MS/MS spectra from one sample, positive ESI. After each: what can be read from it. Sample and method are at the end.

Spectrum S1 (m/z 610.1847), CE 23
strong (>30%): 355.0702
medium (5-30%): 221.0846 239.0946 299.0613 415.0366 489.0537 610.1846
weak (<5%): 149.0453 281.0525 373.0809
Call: Likely siloxane background ion. Estimated probability 0.95. RT = 28.5 min

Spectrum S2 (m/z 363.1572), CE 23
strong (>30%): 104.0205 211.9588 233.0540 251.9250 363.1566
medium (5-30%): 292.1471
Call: Tentative composition C21H24NaO4+. Another ion of the same compound would help confirm this. Some main peaks are unassigned, so the spectrum may be mixed. RT = 28.5 min

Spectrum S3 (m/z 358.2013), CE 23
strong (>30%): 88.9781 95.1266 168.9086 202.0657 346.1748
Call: Tentative composition C21H28NO4+. Some main peaks are unassigned, so the spectrum may be mixed. RT = 28.5 min

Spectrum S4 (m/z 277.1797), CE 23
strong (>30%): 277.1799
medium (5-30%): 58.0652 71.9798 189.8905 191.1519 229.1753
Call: Tentative composition C17H25O3+. This scan alone may not settle the call. RT = 28.5 min

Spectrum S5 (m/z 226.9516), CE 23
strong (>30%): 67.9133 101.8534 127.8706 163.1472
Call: Likely inorganic or metal-containing ion. Estimated probability 0.65. The spectrum may be mixed. RT = 28.5 min

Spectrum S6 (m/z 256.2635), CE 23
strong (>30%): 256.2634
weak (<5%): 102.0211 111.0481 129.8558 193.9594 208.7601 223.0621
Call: Tentative composition C16H34NO+. This scan alone may not settle the call. RT = 28.5 min

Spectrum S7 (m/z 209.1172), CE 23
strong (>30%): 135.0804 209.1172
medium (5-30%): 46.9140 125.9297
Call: Ion C12H17O3+, likely [M+H]+ of C12H16O3; structure open. Estimated probability 0.71. RT = 28.5 min.
Assigned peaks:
- 209.1172 = C12H17O3+ precursor
- 135.0804 = C9H11O+

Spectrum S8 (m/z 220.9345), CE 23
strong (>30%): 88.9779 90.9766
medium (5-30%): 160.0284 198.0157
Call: Likely inorganic or metal-containing ion. Estimated probability 0.65. The spectrum may be mixed. RT = 28.5 min

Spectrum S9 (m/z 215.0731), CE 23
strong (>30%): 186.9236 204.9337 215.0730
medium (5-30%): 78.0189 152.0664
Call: Likely inorganic or metal-containing ion. This scan alone may not settle the call. Estimated probability 0.78. The spectrum may be mixed. RT = 28.5 min

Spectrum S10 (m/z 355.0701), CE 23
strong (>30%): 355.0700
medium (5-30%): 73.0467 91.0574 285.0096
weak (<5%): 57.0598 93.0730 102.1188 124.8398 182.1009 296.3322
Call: Likely siloxane background ion. Estimated probability 0.95. RT = 28.5 min

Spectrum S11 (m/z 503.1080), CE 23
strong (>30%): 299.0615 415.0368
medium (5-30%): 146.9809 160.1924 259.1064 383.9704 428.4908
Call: Likely siloxane background ion. This scan alone may not settle the call. Estimated probability 0.93. RT = 28.5 min

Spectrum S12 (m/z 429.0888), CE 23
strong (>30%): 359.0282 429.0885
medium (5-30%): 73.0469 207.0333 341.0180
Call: Likely siloxane background ion. This scan alone may not settle the call. Estimated probability 0.93. RT = 28.5 min

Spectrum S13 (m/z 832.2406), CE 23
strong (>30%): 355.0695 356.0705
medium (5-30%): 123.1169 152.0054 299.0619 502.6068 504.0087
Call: Likely siloxane background ion. Estimated probability 0.95. RT = 28.5 min

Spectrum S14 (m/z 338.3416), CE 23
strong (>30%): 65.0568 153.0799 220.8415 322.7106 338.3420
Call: Composition C22H44NO+; not identified further. This scan alone may not settle the call. Some main peaks are unassigned, so the spectrum may be mixed. RT = 28.5 min

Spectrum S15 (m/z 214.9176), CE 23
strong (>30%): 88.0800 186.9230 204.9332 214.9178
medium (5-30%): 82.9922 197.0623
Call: Tentative composition C5HClNaO4S+. This scan alone may not settle the call. Some main peaks are unassigned, so the spectrum may be mixed. RT = 28.5 min

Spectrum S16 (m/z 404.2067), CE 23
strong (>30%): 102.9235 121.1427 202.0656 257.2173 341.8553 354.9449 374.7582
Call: Tentative composition C22H30NO6+. Another ion of the same compound would help confirm this. Some main peaks are unassigned, so the spectrum may be mixed. RT = 28.6 min

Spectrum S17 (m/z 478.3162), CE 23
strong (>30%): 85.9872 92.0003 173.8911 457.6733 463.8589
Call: Tentative composition C27H44NO6+. This scan alone may not settle the call. Some main peaks are unassigned, so the spectrum may be mixed. RT = 28.6 min

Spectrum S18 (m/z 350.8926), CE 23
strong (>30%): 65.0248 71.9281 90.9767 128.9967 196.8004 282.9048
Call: Likely inorganic or metal-containing ion. Estimated probability 0.65. RT = 28.6 min

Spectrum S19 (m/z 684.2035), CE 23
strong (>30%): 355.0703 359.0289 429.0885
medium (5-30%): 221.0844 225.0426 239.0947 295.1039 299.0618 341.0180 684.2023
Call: Likely siloxane background ion. Estimated probability 0.95. RT = 28.6 min

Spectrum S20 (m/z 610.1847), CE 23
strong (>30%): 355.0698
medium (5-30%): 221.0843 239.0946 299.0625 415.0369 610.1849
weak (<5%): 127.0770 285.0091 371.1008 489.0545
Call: Likely siloxane background ion. Estimated probability 0.95. RT = 28.6 min

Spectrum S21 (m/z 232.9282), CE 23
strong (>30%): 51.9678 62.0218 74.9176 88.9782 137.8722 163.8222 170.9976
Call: Likely inorganic or metal-containing ion. Estimated probability 0.65. RT = 28.6 min

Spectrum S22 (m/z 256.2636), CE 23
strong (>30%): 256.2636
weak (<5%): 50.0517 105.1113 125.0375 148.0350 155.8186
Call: Tentative composition C16H34NO+. RT = 28.7 min

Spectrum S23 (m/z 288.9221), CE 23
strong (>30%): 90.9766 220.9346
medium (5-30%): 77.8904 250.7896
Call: Likely inorganic or metal-containing ion. Estimated probability 0.65. RT = 28.7 min

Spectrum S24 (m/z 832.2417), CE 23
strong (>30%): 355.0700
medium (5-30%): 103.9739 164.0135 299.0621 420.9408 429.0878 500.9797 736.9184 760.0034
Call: Likely siloxane background ion. This scan alone may not settle the call. Estimated probability 0.93. RT = 28.7 min

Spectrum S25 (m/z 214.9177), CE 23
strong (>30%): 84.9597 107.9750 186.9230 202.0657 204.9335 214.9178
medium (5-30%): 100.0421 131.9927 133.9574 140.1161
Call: Likely inorganic or metal-containing ion. Estimated probability 0.65. RT = 28.7 min

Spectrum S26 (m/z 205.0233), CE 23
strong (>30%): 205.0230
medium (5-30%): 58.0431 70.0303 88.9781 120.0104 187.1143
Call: Likely inorganic or metal-containing ion. This scan alone may not settle the call. Estimated probability 0.78. The spectrum may be mixed. RT = 28.7 min

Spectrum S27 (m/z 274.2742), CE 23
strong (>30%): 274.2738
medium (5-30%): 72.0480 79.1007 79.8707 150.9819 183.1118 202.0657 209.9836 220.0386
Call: Tentative composition C16H36NO2+. This scan alone may not settle the call. RT = 28.7 min

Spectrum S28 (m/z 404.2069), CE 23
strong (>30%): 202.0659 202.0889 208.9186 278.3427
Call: Tentative composition C22H30NO6+. Some main peaks are unassigned, so the spectrum may be mixed. RT = 28.8 min

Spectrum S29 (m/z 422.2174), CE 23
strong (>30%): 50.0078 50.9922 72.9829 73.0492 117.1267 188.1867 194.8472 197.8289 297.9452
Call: Tentative composition C22H32NO7+. This scan alone may not settle the call. Some main peaks are unassigned, so the spectrum may be mixed. RT = 28.8 min

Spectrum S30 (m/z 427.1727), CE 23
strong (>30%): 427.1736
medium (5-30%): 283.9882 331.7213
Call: Tentative composition C22H28NaO7+. Another ion of the same compound would help confirm this. RT = 28.8 min

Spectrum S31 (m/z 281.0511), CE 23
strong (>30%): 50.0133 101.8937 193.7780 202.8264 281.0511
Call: Likely inorganic or metal-containing ion. Estimated probability 0.65. RT = 28.8 min

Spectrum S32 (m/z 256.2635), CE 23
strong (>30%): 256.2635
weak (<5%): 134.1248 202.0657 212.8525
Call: Tentative composition C16H34NO+. RT = 28.8 min

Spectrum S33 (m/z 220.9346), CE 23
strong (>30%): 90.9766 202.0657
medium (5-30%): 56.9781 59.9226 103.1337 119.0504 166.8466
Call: Likely inorganic or metal-containing ion. Estimated probability 0.65. RT = 28.8 min

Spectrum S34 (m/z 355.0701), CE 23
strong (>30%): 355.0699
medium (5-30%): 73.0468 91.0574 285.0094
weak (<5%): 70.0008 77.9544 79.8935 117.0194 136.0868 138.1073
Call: Likely siloxane background ion. Estimated probability 0.95. RT = 28.9 min

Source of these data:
Species: Homo sapiens
Mass spectrometer: Thermo Orbitrap Exploris 240
Time: 72 hours post infection
Material: cultured fibroblast cells
Treatment: HCMV infection (TB40/E-GFP)
Strain: HFF-hTERT fibroblasts
Run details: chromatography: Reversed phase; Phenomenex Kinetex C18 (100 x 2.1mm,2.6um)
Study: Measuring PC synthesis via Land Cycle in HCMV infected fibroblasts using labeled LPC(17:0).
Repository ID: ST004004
